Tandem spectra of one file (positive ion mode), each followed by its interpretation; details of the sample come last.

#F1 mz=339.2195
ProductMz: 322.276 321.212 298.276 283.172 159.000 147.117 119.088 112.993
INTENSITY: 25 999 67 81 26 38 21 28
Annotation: Candidate ion formulas, none certain: C17H31N4OS+ (59% of fragment height). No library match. tR 2.4 min.

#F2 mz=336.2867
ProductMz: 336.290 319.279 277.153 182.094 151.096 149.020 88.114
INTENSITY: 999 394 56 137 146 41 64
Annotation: The ion is C19H39NNaO2+. Another ion of the same compound would help confirm this. tR 2.9 min.

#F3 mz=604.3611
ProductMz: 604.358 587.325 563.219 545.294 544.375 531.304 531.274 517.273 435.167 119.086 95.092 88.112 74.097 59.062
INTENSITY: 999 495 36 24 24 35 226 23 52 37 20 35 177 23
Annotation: Fragments with one fitting formula: 119.086 C9H11+, 88.112 C5H14N+, 74.097 C4H12N+. No confident formula. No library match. tR 3.0 min.

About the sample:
Sample origin: Homo sapiens
Method: positive mode
Clinical group: Sudden Infant Death Syndrome
Material: postmortem serum
Dataset: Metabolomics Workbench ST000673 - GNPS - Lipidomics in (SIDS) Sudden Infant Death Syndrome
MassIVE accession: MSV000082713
